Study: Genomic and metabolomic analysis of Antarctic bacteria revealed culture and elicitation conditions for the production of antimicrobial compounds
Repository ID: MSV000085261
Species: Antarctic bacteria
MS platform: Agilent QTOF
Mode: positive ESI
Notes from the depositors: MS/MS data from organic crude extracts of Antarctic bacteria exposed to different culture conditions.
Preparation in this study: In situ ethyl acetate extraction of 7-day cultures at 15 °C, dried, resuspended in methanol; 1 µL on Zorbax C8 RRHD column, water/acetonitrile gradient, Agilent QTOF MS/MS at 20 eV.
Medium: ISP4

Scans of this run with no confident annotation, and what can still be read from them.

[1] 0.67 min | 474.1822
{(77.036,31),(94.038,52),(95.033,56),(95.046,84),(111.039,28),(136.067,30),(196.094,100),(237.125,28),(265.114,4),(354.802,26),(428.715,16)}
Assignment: Ranked ion formulas (unconfirmed): C21H29N3NaO8+ (78% of fragment height).

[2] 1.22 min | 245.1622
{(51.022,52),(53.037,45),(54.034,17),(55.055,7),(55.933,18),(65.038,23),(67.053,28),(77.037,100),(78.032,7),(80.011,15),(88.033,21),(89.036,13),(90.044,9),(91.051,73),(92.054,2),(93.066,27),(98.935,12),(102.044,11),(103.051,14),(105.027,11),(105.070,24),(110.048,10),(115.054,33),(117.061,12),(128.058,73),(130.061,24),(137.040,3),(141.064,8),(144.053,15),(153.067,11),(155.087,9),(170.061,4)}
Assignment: Low-mass fragments fit 105.070 C8H9+, 55.055 C4H7+, 54.034 C3H4N+.

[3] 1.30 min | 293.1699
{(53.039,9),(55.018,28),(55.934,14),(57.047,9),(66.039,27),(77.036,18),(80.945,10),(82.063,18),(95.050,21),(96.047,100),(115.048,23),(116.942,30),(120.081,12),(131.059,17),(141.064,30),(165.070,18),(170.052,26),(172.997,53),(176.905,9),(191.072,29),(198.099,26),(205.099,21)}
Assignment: Low-mass fragments fit 120.081 C8H10N+, 55.018 C3H3O+, 53.039 C4H5+.

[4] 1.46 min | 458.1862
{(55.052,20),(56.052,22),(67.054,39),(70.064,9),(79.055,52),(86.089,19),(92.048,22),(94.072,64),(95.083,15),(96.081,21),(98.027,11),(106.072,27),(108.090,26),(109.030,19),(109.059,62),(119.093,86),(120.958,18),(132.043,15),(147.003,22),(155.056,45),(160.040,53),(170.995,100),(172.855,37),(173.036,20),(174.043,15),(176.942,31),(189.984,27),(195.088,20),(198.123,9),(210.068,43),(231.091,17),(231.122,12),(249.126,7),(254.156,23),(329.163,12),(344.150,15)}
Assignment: Low-mass fragments fit 79.055 C6H7+, 70.064 C4H8N+.

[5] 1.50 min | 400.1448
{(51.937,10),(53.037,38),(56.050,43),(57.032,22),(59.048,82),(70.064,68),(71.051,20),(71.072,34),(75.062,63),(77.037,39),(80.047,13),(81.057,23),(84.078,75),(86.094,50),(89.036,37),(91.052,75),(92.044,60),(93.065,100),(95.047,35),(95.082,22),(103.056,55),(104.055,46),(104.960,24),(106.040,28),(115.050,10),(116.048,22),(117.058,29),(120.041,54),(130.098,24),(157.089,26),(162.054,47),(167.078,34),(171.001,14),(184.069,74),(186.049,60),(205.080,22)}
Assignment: Low-mass fragments fit 70.064 C4H8N+, 59.048 C3H7O+, 57.032 C3H5O+, 56.050 C3H6N+. Commonly read as 70.064 (proline immonium), though other structures fit.

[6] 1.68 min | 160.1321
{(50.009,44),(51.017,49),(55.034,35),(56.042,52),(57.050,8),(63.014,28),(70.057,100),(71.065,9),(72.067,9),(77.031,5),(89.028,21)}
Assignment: Best ion formula, uncertain: C8H18NO2+. Some main peaks are unassigned, so the spectrum may be mixed.

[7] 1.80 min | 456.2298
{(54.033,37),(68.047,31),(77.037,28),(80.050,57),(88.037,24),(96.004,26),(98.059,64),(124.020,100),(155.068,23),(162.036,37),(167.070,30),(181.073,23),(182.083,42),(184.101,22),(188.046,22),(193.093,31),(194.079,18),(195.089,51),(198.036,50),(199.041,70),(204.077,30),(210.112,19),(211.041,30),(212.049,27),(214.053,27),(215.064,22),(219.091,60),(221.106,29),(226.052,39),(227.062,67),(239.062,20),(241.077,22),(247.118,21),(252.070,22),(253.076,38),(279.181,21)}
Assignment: Low-mass fragments fit 88.037 C3H6NO2+, 80.050 C5H6N+, 54.033 C3H4N+.

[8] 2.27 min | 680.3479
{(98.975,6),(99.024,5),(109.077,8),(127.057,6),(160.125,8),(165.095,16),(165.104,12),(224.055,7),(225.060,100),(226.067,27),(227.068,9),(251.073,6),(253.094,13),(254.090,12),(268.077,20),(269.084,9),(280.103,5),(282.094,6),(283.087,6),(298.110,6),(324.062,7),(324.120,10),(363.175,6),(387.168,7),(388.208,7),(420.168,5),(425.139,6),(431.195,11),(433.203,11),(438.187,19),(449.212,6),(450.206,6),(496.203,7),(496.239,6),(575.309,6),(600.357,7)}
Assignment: Low-mass fragments fit 109.077 C6H9N2+.
